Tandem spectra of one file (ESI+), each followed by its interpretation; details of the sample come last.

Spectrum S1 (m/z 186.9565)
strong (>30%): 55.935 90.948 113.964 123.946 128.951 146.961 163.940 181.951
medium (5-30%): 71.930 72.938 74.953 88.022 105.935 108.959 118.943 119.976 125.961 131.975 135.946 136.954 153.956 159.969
Reads as inorganic or metal-containing ion. tR 7.9 min.

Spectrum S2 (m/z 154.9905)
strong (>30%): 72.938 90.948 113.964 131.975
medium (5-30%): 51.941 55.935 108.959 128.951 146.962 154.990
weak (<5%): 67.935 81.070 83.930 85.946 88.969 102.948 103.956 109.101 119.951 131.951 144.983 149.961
Reads as inorganic or metal-containing ion. tR 8.2 min.

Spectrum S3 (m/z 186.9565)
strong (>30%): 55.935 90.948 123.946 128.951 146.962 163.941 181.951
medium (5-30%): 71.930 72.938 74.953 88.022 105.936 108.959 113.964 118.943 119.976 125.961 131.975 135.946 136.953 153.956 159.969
Reads as inorganic or metal-containing ion. tR 8.3 min.

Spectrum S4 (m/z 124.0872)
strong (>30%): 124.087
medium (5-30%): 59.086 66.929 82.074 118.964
Ion formula probably C6H10N3+. tR 8.3 min.

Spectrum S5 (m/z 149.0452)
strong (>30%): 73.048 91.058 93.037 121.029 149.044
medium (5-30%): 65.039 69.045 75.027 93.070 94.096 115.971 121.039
Unknown. tR 8.3 min.

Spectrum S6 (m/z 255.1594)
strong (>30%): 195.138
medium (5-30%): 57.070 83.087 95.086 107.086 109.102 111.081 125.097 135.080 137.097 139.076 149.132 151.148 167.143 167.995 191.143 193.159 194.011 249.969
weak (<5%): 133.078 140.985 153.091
Ion C14H23O4+, likely [M+H]+ of C14H22O4; structure open. tR 8.4 min.
Peak formulas, by exact mass: m/z 57.070 C4H9+; m/z 83.087 C6H11+; m/z 95.086 C7H11+; m/z 107.086 C8H11+; m/z 109.102 C8H13+; m/z 111.081 C7H11O+; m/z 125.097 C8H13O+; m/z 135.080 C9H11O+; m/z 137.097 C9H13O+; m/z 139.076 C8H11O2+; m/z 149.132 C11H17+; m/z 151.148 C11H19+; m/z 167.143 C11H19O+; m/z 191.143 C13H19O+; m/z 193.159 C13H21O+; m/z 195.138 C12H19O2+

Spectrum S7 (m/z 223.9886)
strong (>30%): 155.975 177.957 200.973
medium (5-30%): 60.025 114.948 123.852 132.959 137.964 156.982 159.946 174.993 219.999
Reads as inorganic or metal-containing ion. tR 8.4 min.

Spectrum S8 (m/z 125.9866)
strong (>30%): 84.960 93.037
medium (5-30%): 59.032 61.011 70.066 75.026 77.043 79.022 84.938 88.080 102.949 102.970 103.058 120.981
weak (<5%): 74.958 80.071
Probably not a sample metabolite as such: calcium adduct ion, CaC3H4NO2+. A better scan would help confirm this. tR 8.6 min.

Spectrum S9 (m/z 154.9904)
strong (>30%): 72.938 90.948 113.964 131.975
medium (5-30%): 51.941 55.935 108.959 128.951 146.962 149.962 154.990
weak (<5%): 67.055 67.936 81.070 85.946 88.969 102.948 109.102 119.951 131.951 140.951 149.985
Reads as inorganic or metal-containing ion. tR 8.6 min.

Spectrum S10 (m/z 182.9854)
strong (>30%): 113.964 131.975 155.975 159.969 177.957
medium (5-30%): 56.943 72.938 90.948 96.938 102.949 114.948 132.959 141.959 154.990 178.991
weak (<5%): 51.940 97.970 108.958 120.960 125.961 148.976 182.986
Reads as inorganic or metal-containing ion. tR 8.6 min.

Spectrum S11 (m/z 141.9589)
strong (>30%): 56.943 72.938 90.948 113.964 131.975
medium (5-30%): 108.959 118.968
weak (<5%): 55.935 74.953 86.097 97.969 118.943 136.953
Reads as inorganic or metal-containing ion. tR 8.6 min.

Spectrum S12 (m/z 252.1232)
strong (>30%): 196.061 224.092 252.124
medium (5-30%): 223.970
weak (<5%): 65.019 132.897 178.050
Likely CCOC(=O)c1cc(C(=O)OCC)c(C)nc1C (C13H17NO4, [M+H]+). tR 8.6 min.
Peak formulas, by exact mass: m/z 178.050 C9H8NO3+; m/z 196.061 C9H10NO4+; m/z 224.092 C11H14NO4+; m/z 252.124 precursor
Chance of each structure for C13H17NO4 [M+H]+: CCOC(=O)c1cc(C(=O)OCC)c(C)nc1C 0.73; diethyl 2-ethylpyridine-3,5-dicarboxylate, CCOC(=O)c1cnc(CC)c(C(=O)OCC)c1 0.08; not listed 0.19

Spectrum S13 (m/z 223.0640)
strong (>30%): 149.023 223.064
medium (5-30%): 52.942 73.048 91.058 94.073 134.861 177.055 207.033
Probably not a sample metabolite as such: calcium adduct ion, CaC10H15O3+. tR 8.8 min.

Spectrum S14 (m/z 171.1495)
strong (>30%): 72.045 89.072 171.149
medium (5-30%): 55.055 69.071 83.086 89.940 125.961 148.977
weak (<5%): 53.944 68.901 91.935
Ion C9H19N2O+, likely [M+H]+ of C9H18N2O; structure open. tR 9.0 min.
Peak formulas, by exact mass: m/z 55.055 C4H7+; m/z 69.071 C5H9+; m/z 72.045 C3H6NO+; m/z 83.086 C6H11+; m/z 89.072 C3H9N2O+; m/z 171.149 precursor
Chance of each structure for C9H18N2O [M+H]+: 3-Cyclohexyl-1,1-dimethylurea, CN(C)C(=O)NC1CCCCC1 0.28; not listed 0.72

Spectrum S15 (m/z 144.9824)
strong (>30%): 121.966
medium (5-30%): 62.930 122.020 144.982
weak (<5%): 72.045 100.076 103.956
Reads as inorganic or metal-containing ion. tR 9.2 min.

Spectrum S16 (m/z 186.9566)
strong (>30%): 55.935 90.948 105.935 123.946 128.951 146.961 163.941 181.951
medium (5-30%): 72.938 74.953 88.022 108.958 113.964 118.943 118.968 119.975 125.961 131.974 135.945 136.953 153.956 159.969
Reads as inorganic or metal-containing ion. tR 9.4 min.

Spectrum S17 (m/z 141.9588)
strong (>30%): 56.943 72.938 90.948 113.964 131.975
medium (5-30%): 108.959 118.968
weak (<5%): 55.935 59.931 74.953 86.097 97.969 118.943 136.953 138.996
Reads as inorganic or metal-containing ion. tR 9.4 min.

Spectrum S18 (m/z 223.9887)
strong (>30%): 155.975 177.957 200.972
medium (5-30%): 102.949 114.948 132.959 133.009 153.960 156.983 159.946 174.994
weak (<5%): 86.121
Reads as inorganic or metal-containing ion. tR 9.5 min.

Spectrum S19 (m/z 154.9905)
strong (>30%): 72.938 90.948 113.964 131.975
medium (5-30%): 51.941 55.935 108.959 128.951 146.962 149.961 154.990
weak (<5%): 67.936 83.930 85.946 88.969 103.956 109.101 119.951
Reads as inorganic or metal-containing ion. tR 9.5 min.

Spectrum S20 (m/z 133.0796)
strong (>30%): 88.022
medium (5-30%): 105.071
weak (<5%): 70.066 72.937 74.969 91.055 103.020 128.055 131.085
Ion formula probably C5H13N2S+. The call may need more than this one scan. tR 9.5 min.
Peak formulas, by exact mass: m/z 88.022 C3H6NS+
Chance of each structure for C5H12N2S [M+H]+: Tetramethylthiourea, CN(C)C(=S)N(C)C 0.52; not listed 0.48

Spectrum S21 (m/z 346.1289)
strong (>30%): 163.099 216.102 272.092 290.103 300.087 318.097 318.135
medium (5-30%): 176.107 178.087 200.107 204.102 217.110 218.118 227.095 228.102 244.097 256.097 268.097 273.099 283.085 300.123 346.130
Ion formula probably C18H20NO6+. tR 9.6 min.
Peak formulas, by exact mass: m/z 163.099 C10H13NO+•; m/z 176.107 C11H14NO+; m/z 178.087 C10H12NO2+; m/z 200.107 C13H14NO+; m/z 204.102 C12H14NO2+; m/z 216.102 C13H14NO2+; m/z 217.110 C13H15NO2+•; m/z 218.118 C13H16NO2+; m/z 227.095 C14H13NO2+•; m/z 228.102 C14H14NO2+; m/z 244.097 C14H14NO3+; m/z 256.097 C15H14NO3+; m/z 268.097 C16H14NO3+; m/z 272.092 C15H14NO4+; m/z 283.085 C16H13NO4+•; m/z 290.103 C15H16NO5+; m/z 300.087 C16H14NO5+; m/z 300.123 C17H18NO4+; m/z 318.135 C17H20NO5+; m/z 346.130 precursor

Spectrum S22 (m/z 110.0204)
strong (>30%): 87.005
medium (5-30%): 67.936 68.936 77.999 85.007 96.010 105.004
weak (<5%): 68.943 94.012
Probably not a sample metabolite as such: magnesium adduct ion, MgC2H4N3O+. tR 9.7 min.

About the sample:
Instrument: Q Exactive HF
Run type: pooled QC
Title: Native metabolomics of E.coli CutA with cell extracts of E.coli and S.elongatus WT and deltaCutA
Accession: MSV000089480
